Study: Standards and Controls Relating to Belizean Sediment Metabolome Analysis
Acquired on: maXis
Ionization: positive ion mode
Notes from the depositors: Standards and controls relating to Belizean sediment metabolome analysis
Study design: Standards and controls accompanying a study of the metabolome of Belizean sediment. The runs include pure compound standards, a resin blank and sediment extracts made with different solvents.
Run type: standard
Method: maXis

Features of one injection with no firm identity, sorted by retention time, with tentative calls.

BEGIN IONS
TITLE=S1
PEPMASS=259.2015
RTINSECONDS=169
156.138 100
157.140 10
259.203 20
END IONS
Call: Tentatively 2-[3-(hexanoylamino)propyl-dimethylazaniumyl]acetate, CCCCCC(=O)NCCC[N+](C)(C)CC(=O)[O-] (C13H26N2O3, [M+H]+). Confidence 0.51.
Annotated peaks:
156.138: C9H18NO+
259.203: precursor
Chance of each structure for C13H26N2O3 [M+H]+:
2-[3-(hexanoylamino)propyl-dimethylazaniumyl]acetate, CCCCCC(=O)NCCC[N+](C)(C)CC(=O)[O-], p=0.51
not listed, p=0.49

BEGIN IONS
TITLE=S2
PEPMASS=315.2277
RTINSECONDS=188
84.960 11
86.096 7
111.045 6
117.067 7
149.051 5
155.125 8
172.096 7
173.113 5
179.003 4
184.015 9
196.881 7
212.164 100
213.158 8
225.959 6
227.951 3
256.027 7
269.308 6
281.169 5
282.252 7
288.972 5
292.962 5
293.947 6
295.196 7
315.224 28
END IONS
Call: Formula candidates: C16H31N2O4+, score 0.09.

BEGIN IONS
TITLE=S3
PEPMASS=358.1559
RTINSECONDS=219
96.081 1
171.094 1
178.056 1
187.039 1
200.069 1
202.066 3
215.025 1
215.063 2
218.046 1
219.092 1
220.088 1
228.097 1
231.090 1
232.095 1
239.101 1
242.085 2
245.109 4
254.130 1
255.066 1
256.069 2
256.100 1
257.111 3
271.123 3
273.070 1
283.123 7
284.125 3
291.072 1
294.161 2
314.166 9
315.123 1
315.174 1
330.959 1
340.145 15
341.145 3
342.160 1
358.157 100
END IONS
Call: Losses from the precursor: C2H5NO2 to 283.123.

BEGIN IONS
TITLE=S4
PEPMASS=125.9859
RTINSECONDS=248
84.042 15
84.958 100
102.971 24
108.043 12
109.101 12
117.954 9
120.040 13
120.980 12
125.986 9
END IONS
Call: Likely calcium adduct ion: CaC3H4NO2+. Confidence 0.65.

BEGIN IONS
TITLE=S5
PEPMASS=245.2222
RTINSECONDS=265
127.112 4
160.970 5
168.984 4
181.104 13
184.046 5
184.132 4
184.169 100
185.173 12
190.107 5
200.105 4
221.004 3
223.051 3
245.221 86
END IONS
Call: Formula candidates: C13H29N2O2+, score 0.12.

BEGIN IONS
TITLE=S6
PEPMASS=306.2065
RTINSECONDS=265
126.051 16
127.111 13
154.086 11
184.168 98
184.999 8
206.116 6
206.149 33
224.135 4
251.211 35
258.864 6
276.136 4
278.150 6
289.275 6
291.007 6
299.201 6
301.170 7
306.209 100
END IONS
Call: Unassigned.

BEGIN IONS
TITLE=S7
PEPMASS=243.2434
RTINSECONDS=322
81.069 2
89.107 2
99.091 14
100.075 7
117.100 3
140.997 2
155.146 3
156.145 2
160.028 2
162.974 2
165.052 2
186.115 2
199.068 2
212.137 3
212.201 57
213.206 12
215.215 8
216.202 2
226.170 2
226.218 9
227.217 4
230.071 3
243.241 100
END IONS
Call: Losses from the precursor: CH5N to 212.201.

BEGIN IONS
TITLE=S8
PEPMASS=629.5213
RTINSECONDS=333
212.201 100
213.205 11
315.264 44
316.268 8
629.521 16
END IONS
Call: Tentative composition C34H69N4O6+.

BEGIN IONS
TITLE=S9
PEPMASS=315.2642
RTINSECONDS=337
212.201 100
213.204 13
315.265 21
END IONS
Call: Tentative composition C17H35N2O3+. This ion alone may not settle the call.

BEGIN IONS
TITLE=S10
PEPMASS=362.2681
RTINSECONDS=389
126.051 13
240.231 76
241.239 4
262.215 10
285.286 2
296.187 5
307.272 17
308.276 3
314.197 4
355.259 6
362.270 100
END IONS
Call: Formula candidates: C22H36NO3+, score 0.47.

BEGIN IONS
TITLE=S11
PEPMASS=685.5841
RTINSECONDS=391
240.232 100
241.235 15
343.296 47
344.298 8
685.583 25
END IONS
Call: Tentative composition C38H77N4O6+. This ion alone may not settle the call.

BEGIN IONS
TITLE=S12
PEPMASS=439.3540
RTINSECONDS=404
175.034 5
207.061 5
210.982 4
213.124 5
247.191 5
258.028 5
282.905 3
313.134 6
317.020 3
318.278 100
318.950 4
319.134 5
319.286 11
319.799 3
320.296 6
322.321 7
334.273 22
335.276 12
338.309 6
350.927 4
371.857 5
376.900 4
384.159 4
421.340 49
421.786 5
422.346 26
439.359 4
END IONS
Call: Losses from the precursor: H2O to 421.340. Formula candidates: C25H47N2O4+, score 0.55. Top candidate: [M+H]+ of C25H46N2O4. Under C25H47N2O4+: assigned ions: 421.340 C25H45N2O3+, 318.278 C21H36NO+.

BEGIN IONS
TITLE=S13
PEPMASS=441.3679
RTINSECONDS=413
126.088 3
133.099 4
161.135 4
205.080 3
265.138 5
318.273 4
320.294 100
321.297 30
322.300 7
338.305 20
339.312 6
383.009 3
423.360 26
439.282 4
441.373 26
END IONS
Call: Tentatively CCCCCCC(O)CC=CCCCCCCCC(=O)NCCC[N+](C)(C)CC(=O)[O-] or a related isomer (C25H48N2O4, [M+H]+). Likely class: Carboxylic acids and derivatives. Confidence 0.68.
Annotated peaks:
320.294: C21H38NO+
Chance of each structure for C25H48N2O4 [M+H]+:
CCCCCCC(O)CC=CCCCCCCCC(=O)NCCC[N+](C)(C)CC(=O)[O-], p=0.68
not listed, p=0.32

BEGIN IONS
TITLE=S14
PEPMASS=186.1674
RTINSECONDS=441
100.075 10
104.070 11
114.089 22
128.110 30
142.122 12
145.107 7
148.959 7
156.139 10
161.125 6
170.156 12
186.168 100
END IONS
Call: No annotation.

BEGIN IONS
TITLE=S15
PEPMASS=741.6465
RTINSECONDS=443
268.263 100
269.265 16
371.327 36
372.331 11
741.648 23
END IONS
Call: Tentative composition C42H85N4O6+.

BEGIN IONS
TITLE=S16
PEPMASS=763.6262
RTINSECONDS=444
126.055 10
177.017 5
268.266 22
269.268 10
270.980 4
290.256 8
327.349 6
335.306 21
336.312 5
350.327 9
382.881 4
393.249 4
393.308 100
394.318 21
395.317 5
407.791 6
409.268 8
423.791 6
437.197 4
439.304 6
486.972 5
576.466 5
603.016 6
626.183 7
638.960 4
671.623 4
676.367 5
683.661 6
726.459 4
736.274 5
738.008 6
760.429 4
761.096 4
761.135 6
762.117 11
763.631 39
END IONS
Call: Tentative composition C42H84N4NaO6+. This scan alone may not settle the call. Confidence 0.79.
Annotated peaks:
177.017: C9H5O4+
290.256: C18H32N3+
439.304: C25H43O6+
576.466: C32H63N3NaO4+
763.631: precursor
